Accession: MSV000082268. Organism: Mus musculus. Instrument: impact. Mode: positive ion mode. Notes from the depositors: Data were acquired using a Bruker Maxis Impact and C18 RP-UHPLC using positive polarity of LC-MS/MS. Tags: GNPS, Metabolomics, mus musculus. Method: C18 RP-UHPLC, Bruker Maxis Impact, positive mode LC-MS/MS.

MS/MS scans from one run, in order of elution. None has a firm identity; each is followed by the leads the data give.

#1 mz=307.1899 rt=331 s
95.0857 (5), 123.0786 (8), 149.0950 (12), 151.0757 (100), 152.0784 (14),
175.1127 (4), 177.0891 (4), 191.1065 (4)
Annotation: [M+H]+ of C18H26O4; a weak lead is 5'-Carboxy-gamma-chromanol, Cc1c(O)cc2c(c1C)OC(C)(CCCC(C)C(=O)O)CC2 or something close to it. (p = 0.51).
Chance of each structure for C18H26O4 [M+H]+: 0.36 5'-Carboxy-gamma-chromanol, Cc1c(O)cc2c(c1C)OC(C)(CCCC(C)C(=O)O)CC2 | 0.03 Cc1cc(O)c(C)c2c1OC(C)(CCCC(C)C(=O)O)CC2 (in silico) | 0.61 other
Peak formulas, by exact mass: m/z 191.1065 C12H15O2+ | m/z 175.1127 C12H15O+ | m/z 151.0757 C9H11O2+ | m/z 95.0857 C7H11+

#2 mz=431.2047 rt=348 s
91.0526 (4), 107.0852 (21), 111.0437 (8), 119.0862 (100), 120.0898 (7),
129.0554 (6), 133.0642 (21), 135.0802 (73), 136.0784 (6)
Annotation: Ion formula probably C24H31O7+. (p = 0.58).
Peak formulas, by exact mass: m/z 135.0802 C9H11O+ | m/z 133.0642 C9H9O+ | m/z 129.0554 C6H9O3+ | m/z 119.0862 C9H11+ | m/z 111.0437 C6H7O2+ | m/z 107.0852 C8H11+

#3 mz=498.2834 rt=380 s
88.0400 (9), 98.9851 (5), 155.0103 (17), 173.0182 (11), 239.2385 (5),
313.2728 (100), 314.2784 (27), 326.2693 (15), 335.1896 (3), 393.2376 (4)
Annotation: Likely the lipid LPS 16:0 (C22H44NO9P, [M+H]+). (p = 0.76).
Peak formulas, by exact mass: m/z 326.2693 C19H36NO3+ | m/z 313.2728 C19H37O3+ | m/z 155.0103 C3H8O5P+ | m/z 98.9851 H4O4P+ | m/z 88.0400 C3H6NO2+

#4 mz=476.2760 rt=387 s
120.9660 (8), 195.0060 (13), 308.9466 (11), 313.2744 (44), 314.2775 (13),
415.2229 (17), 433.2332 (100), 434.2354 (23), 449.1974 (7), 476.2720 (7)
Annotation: Likely the lipid PE O-16:0 (C21H44NO7P, [M+Na]+). This ion alone may not settle the call. (p = 0.71).
Peak formulas, by exact mass: m/z 476.2720 C21H44NNaO7P+ precursor | m/z 433.2332 C19H39NaO7P+ (loss of C2H5N) | m/z 415.2229 C19H37NaO6P+ (loss of C2H7NO) | m/z 313.2744 C19H37O3+

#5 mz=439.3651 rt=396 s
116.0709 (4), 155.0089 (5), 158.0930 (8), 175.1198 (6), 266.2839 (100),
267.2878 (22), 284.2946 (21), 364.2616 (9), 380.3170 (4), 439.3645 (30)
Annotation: A weak lead: FA 18:1 amide of arginine, C24H46N4O3, [M+H]+. (p = 0.52).
Peak formulas, by exact mass: m/z 439.3645 C24H47N4O3+ precursor | m/z 380.3170 C23H42NO3+ (loss of CH5N3) | m/z 284.2946 C18H38NO+ | m/z 266.2839 C18H36N+ | m/z 175.1198 C6H15N4O2+ | m/z 158.0930 C6H12N3O2+ | m/z 116.0709 C5H10NO2+

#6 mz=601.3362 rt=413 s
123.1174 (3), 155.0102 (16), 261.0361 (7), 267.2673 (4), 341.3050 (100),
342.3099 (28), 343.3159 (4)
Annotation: Likely the lipid LPI 18:0 (C27H53O12P, [M+H]+). (p = 0.78).
Peak formulas, by exact mass: m/z 341.3050 C21H41O3+ | m/z 267.2673 C18H35O+ | m/z 261.0361 C6H14O9P+ | m/z 155.0102 C3H8O5P+

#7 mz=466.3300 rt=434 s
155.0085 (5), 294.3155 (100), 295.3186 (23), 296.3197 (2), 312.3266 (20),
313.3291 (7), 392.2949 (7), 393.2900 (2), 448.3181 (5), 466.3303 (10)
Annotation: Ion formula probably C23H49NO6P+. The call may need more than this one scan. (p = 0.78).
Peak formulas, by exact mass: m/z 466.3303 C23H49NO6P+ precursor | m/z 448.3181 C23H47NO5P+ (loss of H2O) | m/z 312.3266 C20H42NO+ | m/z 294.3155 C20H40N+

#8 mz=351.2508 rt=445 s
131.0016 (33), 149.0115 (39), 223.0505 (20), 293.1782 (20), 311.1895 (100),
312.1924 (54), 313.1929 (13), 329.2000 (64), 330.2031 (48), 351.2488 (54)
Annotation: Ion formula C19H36NaO4+; adduct and structure open. This ion alone may not settle the call. Much of the strong signal is not assigned to this ion.
